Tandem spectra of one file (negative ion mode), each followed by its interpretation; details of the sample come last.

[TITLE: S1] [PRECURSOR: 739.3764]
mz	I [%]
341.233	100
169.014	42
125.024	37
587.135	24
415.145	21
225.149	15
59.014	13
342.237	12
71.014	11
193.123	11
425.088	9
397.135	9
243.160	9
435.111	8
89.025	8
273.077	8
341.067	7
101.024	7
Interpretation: Low-mass fragments fit 125.024 C6H5O3-, 101.024 C4H5O3-, 89.025 C3H5O3-, 71.014 C3H3O2-, 59.014 C2H3O2-. Formula candidates: C47H51N2O6- 0.09. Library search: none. Energy setting: 27.5.

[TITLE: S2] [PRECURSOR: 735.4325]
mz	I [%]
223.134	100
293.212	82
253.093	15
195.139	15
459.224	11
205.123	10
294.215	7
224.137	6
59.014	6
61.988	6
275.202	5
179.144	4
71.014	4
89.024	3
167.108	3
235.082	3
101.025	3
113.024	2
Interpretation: Best ion formula, uncertain: C40H63O12-. Estimated probability 0.51. Energy setting: 27.5.
Peaks: m/z 59.014 C2H3O2- | m/z 179.144 C12H19O- | m/z 195.139 C12H19O2- | m/z 205.123 C13H17O2- | m/z 223.134 C13H19O3- | m/z 253.093 C9H17O8- | m/z 275.202 C18H27O2- | m/z 293.212 C18H29O3- | m/z 459.224 C22H35O10-

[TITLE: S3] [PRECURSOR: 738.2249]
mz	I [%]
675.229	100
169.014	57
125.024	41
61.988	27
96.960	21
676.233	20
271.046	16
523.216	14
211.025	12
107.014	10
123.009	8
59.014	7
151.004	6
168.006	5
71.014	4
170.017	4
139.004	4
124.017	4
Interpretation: Low-mass fragments fit 125.024 C6H5O3-, 59.014 C2H3O2-. Formula: undetermined. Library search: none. Energy setting: 27.5.

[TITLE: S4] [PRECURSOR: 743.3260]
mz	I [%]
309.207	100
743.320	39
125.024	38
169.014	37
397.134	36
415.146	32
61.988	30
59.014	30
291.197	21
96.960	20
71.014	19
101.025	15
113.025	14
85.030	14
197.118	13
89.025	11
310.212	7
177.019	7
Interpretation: Best ion formula, uncertain: C33H56ClO16-. Estimated probability 0.51. Energy setting: 27.5.
Peaks: m/z 59.014 C2H3O2- | m/z 71.014 C3H3O2- | m/z 85.030 C4H5O2- | m/z 89.025 C3H5O3- | m/z 101.025 C4H5O3- | m/z 113.025 C5H5O3- | m/z 125.024 C6H5O3- | m/z 169.014 C7H5O5- | m/z 177.019 C9H5O4- | m/z 197.118 C11H17O3- | m/z 291.197 C18H27O3- | m/z 309.207 C18H29O4- | m/z 415.146 C15H27O13- | m/z 743.320 C33H56ClO16- (precursor)

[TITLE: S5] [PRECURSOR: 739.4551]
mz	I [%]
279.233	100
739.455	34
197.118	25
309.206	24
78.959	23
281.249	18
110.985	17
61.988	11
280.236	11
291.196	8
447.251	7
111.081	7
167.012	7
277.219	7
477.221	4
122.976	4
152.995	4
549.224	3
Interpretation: Best ion formula, uncertain: C40H68O10P-. Estimated probability 0.87. Energy setting: 27.5.
Peaks: m/z 78.959 O3P- | m/z 110.985 CH4O4P- | m/z 111.081 C7H11O- | m/z 167.012 C4H8O5P- | m/z 197.118 C11H17O3- | m/z 277.219 C18H29O2- | m/z 279.233 C18H31O2- | m/z 281.249 C18H33O2- | m/z 291.196 C18H27O3- | m/z 447.251 C22H40O7P- | m/z 739.455 C40H68O10P- (precursor)

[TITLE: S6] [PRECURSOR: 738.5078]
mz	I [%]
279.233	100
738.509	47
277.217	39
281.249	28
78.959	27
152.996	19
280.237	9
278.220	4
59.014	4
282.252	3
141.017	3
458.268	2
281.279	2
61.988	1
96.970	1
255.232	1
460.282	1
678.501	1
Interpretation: C41H73NO8P-; most likely C41H74NO8P as [M-H]-. No structure assigned. Likely class: Glycerophospholipids. Estimated probability 0.93. Energy setting: 27.5.
Peaks: m/z 78.959 O3P- | m/z 152.996 C3H6O5P- | m/z 277.217 C18H29O2- | m/z 279.233 C18H31O2- | m/z 281.249 C18H33O2- | m/z 738.509 C41H73NO8P- (precursor)
Candidates for C41H74NO8P [M-H]-, with the chance of each: LNAPE 18:2/N-18:2, CCCCCC=CCC=CCCCCCCCC(=O)NCCOP(=O)(O)OCC(O)COC(=O)CCCCCCCC=CCC=CCCCCC: 30% | none of these: 70%

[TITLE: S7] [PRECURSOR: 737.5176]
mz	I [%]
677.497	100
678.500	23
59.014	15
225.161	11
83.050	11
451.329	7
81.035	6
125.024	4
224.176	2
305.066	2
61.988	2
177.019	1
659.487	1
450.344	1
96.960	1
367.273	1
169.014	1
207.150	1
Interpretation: Neutral losses: C2H4O2 to 677.497. Low-mass fragments fit 83.050 C5H7O-, 81.035 C5H5O-, 59.014 C2H3O2-. Formula: undetermined. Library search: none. Energy setting: 27.5.

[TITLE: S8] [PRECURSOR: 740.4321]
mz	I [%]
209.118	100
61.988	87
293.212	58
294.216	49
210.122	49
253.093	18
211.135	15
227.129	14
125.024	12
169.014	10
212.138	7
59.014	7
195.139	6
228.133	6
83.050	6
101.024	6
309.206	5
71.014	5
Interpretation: Low-mass fragments fit 125.024 C6H5O3-, 101.024 C4H5O3-, 83.050 C5H7O-, 71.014 C3H3O2-, 59.014 C2H3O2-. Formula: undetermined. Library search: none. Energy setting: 27.5.

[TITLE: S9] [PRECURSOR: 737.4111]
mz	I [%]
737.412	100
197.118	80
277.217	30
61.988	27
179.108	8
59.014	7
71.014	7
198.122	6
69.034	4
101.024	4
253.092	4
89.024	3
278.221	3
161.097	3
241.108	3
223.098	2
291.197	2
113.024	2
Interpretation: Best ion formula, uncertain: C39H61O13-. Estimated probability 0.81. Energy setting: 27.5.
Peaks: m/z 59.014 C2H3O2- | m/z 69.034 C4H5O- | m/z 71.014 C3H3O2- | m/z 101.024 C4H5O3- | m/z 179.108 C11H15O2- | m/z 197.118 C11H17O3- | m/z 253.092 C9H17O8- | m/z 277.217 C18H29O2- | m/z 737.412 C39H61O13- (precursor)

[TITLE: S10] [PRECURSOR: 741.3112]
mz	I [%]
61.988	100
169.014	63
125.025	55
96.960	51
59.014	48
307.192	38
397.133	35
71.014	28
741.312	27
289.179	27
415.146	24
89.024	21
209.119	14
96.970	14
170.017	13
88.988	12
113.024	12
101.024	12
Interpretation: Low-mass fragments fit 125.025 C6H5O3-, 113.024 C5H5O3-, 101.024 C4H5O3-, 89.024 C3H5O3-, 71.014 C3H3O2-, 59.014 C2H3O2-. Possible markers: 89.024 (lactate). Formula: undetermined. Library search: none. Energy setting: 27.5.

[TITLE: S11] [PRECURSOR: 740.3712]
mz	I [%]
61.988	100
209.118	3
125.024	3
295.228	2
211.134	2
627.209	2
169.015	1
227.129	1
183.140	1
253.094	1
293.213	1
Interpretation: Formula candidates: C33H58NO17- 0.86. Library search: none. Energy setting: 27.5.

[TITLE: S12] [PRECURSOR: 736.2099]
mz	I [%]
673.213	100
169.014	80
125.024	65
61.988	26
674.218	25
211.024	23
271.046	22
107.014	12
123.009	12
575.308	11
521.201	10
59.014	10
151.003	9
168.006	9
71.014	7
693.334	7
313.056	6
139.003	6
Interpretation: Low-mass fragments fit 125.024 C6H5O3-, 71.014 C3H3O2-, 59.014 C2H3O2-. Formula: undetermined. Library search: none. Energy setting: 27.5.

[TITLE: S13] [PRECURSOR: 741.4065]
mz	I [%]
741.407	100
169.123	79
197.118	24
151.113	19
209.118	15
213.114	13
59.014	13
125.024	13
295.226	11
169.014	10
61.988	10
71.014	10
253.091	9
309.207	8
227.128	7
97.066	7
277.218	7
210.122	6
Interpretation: Best ion formula, uncertain: C38H61O14-. Estimated probability 0.77. Energy setting: 27.5.
Peaks: m/z 59.014 C2H3O2- | m/z 71.014 C3H3O2- | m/z 97.066 C6H9O- | m/z 125.024 C6H5O3- | m/z 151.113 C10H15O- | m/z 169.014 C7H5O5- | m/z 169.123 C10H17O2- | m/z 197.118 C11H17O3- | m/z 209.118 C12H17O3- | m/z 213.114 C11H17O4- | m/z 277.218 C18H29O2- | m/z 309.207 C18H29O4- | m/z 741.407 C38H61O14- (precursor)

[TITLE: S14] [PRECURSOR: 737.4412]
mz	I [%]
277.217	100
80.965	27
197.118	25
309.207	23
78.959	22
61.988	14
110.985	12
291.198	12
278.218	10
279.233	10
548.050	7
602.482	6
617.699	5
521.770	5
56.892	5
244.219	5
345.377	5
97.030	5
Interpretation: Best ion formula, uncertain: C40H66O10P-. Likely class: Glycerophospholipids. Estimated probability 0.77. Energy setting: 27.5.
Peaks: m/z 78.959 O3P- | m/z 97.030 C5H5O2- | m/z 110.985 CH4O4P- | m/z 197.118 C11H17O3- | m/z 277.217 C18H29O2- | m/z 279.233 C18H31O2- | m/z 291.198 C18H27O3- | m/z 309.207 C18H29O4-

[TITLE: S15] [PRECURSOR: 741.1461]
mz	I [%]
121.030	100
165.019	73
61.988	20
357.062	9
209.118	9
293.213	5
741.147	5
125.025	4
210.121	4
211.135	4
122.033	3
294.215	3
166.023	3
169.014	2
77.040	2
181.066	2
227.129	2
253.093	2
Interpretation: Best ion formula, uncertain: C38H29O16-. Estimated probability 0.80. Energy setting: 27.5.
Peaks: m/z 121.030 C7H5O2- | m/z 125.025 C6H5O3- | m/z 165.019 C8H5O4- | m/z 357.062 C18H13O8- | m/z 741.147 C38H29O16- (precursor)

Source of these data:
Organism listed for the study: Calliandra haematocephala
Instrument: Q Exactive
Dataset: Reference metabolome of Calliandra haematocephala, several tissues, redundant spectra removed
